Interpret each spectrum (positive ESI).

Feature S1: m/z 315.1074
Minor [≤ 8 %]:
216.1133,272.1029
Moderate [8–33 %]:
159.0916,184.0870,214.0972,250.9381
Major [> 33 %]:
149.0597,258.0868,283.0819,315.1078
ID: Ion C15H15N4O4+, likely [M+H]+ of C15H14N4O4; structure open. A better scan would help confirm this. Observed at 188 s.
Peak assignments: m/z 315.1078 C15H15N4O4+ precursor; m/z 283.0819 C14H11N4O3+; m/z 272.1029 C14H14N3O3+; m/z 258.0868 C13H12N3O3+; m/z 216.1133 C12H14N3O+; m/z 214.0972 C12H12N3O+; m/z 184.0870 C11H10N3+; m/z 159.0916 C10H11N2+; m/z 149.0597 C9H9O2+

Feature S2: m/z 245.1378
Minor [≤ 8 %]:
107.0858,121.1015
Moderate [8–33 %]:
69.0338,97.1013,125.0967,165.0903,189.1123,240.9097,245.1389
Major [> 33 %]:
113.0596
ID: Ion formula probably C12H21O5+. A better scan would help confirm this. Observed at 189 s.
Peak assignments: m/z 245.1389 C12H21O5+ precursor; m/z 189.1123 C9H17O4+; m/z 165.0903 C10H13O2+; m/z 125.0967 C8H13O+; m/z 121.1015 C9H13+; m/z 113.0596 C6H9O2+; m/z 107.0858 C8H11+; m/z 97.1013 C7H13+; m/z 69.0338 C4H5O+

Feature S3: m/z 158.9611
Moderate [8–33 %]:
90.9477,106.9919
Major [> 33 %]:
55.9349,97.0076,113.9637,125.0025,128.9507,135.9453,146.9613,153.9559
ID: Reads as inorganic or metal-containing ion. Observed at 189 s.

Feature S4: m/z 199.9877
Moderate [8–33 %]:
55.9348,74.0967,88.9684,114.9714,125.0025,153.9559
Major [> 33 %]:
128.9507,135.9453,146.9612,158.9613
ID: Reads as inorganic or metal-containing ion. Observed at 189 s.

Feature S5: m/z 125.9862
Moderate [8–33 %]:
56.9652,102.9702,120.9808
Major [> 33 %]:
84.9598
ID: Likely calcium adduct ion: CaC3H4NO2+. Observed at 190 s.

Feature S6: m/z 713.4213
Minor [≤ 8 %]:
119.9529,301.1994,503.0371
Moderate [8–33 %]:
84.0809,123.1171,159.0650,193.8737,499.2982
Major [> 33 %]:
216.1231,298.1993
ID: Ion formula probably C36H61N2O12+. Observed at 191 s.
Peak assignments: m/z 216.1231 C10H18NO4+; m/z 159.0650 C7H11O4+; m/z 123.1171 C9H15+; m/z 84.0809 C5H10N+

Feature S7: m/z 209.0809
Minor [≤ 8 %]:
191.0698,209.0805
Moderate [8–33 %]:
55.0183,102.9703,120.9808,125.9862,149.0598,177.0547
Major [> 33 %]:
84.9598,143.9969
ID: Ion formula probably C11H13O4+. The call may need more than this one scan. Some main peaks are unassigned, so the spectrum may be mixed. Observed at 191 s.

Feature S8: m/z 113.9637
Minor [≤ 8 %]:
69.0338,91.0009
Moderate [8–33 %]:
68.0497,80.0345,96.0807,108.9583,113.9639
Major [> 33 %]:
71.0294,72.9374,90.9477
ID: Likely iron adduct ion: FeC2H4NO+. A better scan would help confirm this. Observed at 192 s.

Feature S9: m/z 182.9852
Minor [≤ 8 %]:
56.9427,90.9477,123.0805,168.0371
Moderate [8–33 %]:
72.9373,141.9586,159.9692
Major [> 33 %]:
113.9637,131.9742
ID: Reads as inorganic or metal-containing ion. Observed at 192 s.

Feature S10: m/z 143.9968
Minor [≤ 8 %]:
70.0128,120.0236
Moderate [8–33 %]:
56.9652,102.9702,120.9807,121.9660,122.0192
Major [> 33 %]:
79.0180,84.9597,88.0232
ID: Reads as inorganic or metal-containing ion. A better scan would help confirm this. Observed at 193 s.

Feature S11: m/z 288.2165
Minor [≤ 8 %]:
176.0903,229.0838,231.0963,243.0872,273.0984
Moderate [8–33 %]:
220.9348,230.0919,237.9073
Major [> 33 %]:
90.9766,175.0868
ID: Reads as inorganic or metal-containing ion. A better scan would help confirm this. Observed at 193 s.

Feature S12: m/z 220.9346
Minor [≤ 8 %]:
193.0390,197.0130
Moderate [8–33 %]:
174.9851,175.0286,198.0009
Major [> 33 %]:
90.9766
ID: Reads as inorganic or metal-containing ion. A better scan would help confirm this. Observed at 193 s.

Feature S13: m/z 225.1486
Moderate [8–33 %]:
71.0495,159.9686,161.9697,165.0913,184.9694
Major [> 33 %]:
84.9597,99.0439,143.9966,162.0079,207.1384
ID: The ion is C13H21O3+. A better scan would help confirm this. Some main peaks are unassigned, so the spectrum may be mixed. Observed at 193 s.

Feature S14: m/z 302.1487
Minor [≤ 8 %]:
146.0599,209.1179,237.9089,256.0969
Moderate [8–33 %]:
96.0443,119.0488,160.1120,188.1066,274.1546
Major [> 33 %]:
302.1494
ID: Precursor loses CO to 274.1546. Fragments with one fitting formula: 160.1120 C11H14N+, 96.0443 C5H6NO+. Tentative formulas, best first: C16H20N3O3+ (score 0.21, explains 69%); C12H26NNaO4P+ (score 0.18, explains 77%). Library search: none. Observed at 194 s.

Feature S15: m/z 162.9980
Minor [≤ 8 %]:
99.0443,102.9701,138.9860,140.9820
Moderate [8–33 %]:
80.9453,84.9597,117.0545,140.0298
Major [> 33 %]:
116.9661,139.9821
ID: Reads as inorganic or metal-containing ion. A better scan would help confirm this. Observed at 195 s.
